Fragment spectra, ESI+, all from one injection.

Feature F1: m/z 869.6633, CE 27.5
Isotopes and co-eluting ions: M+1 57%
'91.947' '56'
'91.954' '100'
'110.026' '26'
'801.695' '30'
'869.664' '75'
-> Tentative composition C55H90NaO6+. Another ion of the same compound would help confirm this. Much of the strong signal is not assigned to this ion. tR 1117 s.

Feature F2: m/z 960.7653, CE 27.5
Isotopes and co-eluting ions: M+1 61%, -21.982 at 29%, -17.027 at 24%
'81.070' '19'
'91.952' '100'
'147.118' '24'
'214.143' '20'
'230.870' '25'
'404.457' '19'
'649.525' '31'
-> Tentative composition C59H103NNaO7+. Another ion of the same compound would help confirm this. Much of the strong signal is not assigned to this ion. tR 1115 s.

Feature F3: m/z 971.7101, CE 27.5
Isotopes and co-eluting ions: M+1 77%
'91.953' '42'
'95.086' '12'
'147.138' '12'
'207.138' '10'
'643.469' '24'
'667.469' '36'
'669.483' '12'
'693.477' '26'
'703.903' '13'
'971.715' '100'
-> Ion formula C63H96NaO6+; adduct and structure open. This scan alone may not settle the call. tR 1117 s.
Assigned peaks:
971.715 C63H96NaO6+ (precursor)
669.483 C43H66NaO4+
643.469 C41H64NaO4+
207.138 C13H19O2+
147.138 C8H19O2+
95.086 C7H11+

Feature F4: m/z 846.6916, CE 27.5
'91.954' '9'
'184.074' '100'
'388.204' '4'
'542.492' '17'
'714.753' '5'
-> Ion C48H97NO8P+, likely [M+H]+ of C48H96NO8P; structure open. The spectrum may be mixed. tR 1102 s.
Assigned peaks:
184.074 C5H15NO4P+

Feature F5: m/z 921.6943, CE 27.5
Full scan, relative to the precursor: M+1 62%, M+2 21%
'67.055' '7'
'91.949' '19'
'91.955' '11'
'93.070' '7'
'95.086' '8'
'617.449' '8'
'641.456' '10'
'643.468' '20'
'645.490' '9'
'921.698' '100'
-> Tentative composition C59H94NaO6+. tR 1117 s.
Assigned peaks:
921.698 C59H94NaO6+ (precursor)
643.468 C41H64NaO4+
95.086 C7H11+
93.070 C7H9+
67.055 C5H7+

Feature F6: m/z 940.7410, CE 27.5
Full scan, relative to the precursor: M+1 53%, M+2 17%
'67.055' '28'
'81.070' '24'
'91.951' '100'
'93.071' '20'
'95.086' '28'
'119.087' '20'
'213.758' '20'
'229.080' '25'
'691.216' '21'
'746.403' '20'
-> Tentative composition C61H98NO6+. Much of the strong signal is not assigned to this ion. tR 1117 s.

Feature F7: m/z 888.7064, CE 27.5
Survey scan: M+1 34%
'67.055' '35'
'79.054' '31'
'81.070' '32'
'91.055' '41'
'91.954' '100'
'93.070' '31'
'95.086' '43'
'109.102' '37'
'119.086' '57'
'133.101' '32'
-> Tentative composition C57H94NO6+. tR 1106 s.
Assigned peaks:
133.101 C10H13+
119.086 C9H11+
109.102 C8H13+
95.086 C7H11+
93.070 C7H9+
91.055 C7H7+
81.070 C6H9+
79.054 C6H7+
67.055 C5H7+

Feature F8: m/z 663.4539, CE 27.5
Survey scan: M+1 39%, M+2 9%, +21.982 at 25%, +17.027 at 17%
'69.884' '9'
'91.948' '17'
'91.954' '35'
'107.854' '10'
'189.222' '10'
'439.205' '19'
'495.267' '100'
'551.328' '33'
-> Tentatively Tris(2,4-di-tert-butylphenyl)phosphate, CC(C)(C)c1ccc(OP(=O)(Oc2ccc(C(C)(C)C)cc2C(C)(C)C)Oc2ccc(C(C)(C)C)cc2C(C)(C)C)c(C(C)(C)C)c1 (C42H63O4P, [M+H]+). tR 1115 s.
Assigned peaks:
551.328 C34H48O4P+
495.267 C30H40O4P+
439.205 C26H32O4P+
Ranked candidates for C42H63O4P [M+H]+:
Tris(2,4-di-tert-butylphenyl)phosphate, CC(C)(C)c1ccc(OP(=O)(Oc2ccc(C(C)(C)C)cc2C(C)(C)C)Oc2ccc(C(C)(C)C)cc2C(C)(C)C)c(C(C)(C)C)c1 67%
tris(3,5-ditert-butylphenyl) phosphate, CC(C)(C)c1cc(OP(=O)(Oc2cc(C(C)(C)C)cc(C(C)(C)C)c2)Oc2cc(C(C)(C)C)cc(C(C)(C)C)c2)cc(C(C)(C)C)c1 7%
not listed 26%

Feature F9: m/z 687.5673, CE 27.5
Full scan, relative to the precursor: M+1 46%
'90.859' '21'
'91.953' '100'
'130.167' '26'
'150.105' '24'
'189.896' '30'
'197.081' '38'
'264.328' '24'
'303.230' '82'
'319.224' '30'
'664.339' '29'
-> Tentative composition C45H76NaO3+. This scan alone may not settle the call. Much of the strong signal is not assigned to this ion. tR 1103 s.

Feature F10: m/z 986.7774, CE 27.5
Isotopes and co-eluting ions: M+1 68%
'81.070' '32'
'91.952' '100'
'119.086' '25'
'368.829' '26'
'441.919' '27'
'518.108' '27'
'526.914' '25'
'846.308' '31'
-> Small ions: 119.086 C9H11+, 81.070 C6H9+. No formula scored well. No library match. tR 1103 s.

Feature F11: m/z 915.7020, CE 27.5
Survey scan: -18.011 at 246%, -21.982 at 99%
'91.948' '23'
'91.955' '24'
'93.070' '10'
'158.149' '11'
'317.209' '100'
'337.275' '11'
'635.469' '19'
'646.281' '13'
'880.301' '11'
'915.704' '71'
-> Small ions: 93.070 C7H9+. No formula scored well. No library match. tR 1119 s.

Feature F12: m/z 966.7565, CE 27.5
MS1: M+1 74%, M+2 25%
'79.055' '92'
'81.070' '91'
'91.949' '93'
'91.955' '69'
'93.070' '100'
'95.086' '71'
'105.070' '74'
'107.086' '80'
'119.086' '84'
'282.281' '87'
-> Ion formula C63H100NO6+; adduct and structure open. Class: Glycerolipids. This scan alone may not settle the call. tR 1119 s.
Assigned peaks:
282.281 C18H36NO+
119.086 C9H11+
107.086 C8H11+
105.070 C8H9+
95.086 C7H11+
93.070 C7H9+
81.070 C6H9+
79.055 C6H7+

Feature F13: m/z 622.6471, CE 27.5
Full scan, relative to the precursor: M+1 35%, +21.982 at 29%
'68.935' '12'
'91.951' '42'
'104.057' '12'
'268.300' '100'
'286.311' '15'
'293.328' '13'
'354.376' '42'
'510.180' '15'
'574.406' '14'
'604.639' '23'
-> Ion C41H84NO2+, likely [M+H]+ of C41H83NO2; structure open. tR 1103 s.
Assigned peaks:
604.639 C41H82NO+
354.376 C23H48NO+
286.311 C18H40NO+
268.300 C18H38N+
Ranked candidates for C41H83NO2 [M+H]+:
CCCCCCCCCCCCCCCCCCCCCCC(=O)NC(C)C(O)CCCCCCCCCCCCCCC (in silico) 14%
not listed 86%

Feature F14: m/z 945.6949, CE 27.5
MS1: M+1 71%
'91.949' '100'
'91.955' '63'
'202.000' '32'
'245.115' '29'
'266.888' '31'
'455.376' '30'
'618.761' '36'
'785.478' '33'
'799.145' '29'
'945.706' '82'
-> Ion formula C61H94NaO6+; adduct and structure open. Another ion of the same compound would help confirm this. Much of the strong signal is not assigned to this ion. tR 1117 s.

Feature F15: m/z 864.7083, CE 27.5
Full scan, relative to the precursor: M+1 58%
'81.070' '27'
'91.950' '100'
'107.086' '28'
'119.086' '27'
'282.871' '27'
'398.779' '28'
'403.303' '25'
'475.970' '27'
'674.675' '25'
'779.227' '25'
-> Tentative composition C55H94NO6+. Much of the strong signal is not assigned to this ion. tR 1114 s.

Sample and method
Species: Mus musculus
Instrument: Thermo Q Exactive Orbitrap
This injection: medium: high-fat diet; treatment: dimethyl fumarate; material: blood plasma; chromatography: Reversed phase; Thermo Acclaim C30 (150 x 2.1mm,3um); diet: HFD
Study: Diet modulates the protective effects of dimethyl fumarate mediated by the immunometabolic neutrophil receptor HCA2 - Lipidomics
